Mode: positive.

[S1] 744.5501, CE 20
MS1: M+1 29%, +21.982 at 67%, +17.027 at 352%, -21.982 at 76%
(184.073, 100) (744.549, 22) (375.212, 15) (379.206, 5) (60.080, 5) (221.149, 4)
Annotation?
Ion formula probably C41H79NO8P+. Class: Glycerophospholipids. Confidence 0.89. Eluted at 1073 s.
Fragment ions: 744.549: precursor | 375.212: C15H36O8P+ | 184.073: C5H15NO4P+ | 60.080: C3H10N+

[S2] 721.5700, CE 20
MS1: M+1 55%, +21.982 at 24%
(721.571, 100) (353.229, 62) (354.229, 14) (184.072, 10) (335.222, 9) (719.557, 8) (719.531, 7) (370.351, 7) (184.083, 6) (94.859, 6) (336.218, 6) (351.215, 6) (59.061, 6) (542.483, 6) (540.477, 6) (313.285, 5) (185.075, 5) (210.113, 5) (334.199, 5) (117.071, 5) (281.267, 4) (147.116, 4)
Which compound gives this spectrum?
Ion formula probably C45H78NaO5+. This ion alone may not settle the call. Confidence 0.54. Eluted at 1074 s.
Fragment ions: 721.571: precursor | 353.229: C18H34NaO5+ | 351.215: C20H31O5+ | 184.072: C9H12O4+• | 147.116: C11H15+

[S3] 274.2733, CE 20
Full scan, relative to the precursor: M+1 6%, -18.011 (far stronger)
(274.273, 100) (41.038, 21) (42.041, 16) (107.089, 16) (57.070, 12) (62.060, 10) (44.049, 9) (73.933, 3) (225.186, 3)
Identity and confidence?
Ion formula probably C16H36NO2+. Confidence 0.58. Eluted at 1074 s.
Fragment ions: 274.273: precursor | 62.060: C2H8NO+ | 57.070: C4H9+ | 44.049: C2H6N+ | 41.038: C3H5+

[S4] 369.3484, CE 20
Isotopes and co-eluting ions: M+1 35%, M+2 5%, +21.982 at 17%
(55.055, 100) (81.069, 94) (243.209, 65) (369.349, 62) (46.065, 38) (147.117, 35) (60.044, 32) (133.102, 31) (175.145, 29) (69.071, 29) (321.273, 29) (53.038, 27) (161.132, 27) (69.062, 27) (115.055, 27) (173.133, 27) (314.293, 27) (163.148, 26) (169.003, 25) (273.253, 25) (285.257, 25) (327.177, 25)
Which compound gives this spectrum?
Small ions: 163.148 C12H19+, 161.132 C12H17+, 81.069 C6H9+, 60.044 C2H6NO+, 55.055 C4H7+, 53.038 C4H5+, 46.065 C2H8N+. Eluted at 1073 s.

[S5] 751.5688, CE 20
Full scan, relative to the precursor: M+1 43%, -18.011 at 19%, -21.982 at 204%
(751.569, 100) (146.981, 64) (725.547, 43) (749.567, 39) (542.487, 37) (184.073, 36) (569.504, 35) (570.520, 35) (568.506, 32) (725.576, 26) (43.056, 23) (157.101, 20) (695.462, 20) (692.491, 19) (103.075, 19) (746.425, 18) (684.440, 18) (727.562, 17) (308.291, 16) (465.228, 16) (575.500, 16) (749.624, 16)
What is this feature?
Ion formula C41H81N2NaO6P+; adduct and structure open. This ion alone may not settle the call. Eluted at 1074 s.

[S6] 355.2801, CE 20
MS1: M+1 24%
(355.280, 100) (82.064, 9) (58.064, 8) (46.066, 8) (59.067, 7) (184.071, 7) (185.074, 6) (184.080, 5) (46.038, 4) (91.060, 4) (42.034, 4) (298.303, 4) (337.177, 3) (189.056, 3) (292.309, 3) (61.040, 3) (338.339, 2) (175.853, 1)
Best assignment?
Small ions: 82.064 C5H8N+, 42.034 C2H4N+. Eluted at 1073 s.

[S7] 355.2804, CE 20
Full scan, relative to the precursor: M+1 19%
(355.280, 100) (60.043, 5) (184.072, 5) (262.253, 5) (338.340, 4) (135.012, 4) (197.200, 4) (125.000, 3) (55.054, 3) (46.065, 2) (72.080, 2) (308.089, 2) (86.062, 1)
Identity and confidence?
Small ions: 72.080 C4H10N+, 55.054 C4H7+, 46.065 C2H8N+. Eluted at 1073 s.

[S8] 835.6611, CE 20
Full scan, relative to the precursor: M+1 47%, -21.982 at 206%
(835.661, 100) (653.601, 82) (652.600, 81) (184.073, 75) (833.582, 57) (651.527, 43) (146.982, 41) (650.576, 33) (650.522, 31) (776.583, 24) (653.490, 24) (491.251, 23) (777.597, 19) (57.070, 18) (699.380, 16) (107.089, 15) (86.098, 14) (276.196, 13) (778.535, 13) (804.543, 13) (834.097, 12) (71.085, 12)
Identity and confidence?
Ion formula probably C47H93N2NaO6P+. This scan alone may not settle the call. Confidence 0.72. Eluted at 1074 s.
Fragment ions: 835.661: precursor | 653.490: C38H70O6P+ | 146.982: C2H5NaO4P+ | 71.085: C5H11+ | 57.070: C4H9+

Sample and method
Sample origin: Homo sapiens
Acquired on: Bruker TIMS tof MS
Material: urine
Extract: FASP residue (concentrate)
Sample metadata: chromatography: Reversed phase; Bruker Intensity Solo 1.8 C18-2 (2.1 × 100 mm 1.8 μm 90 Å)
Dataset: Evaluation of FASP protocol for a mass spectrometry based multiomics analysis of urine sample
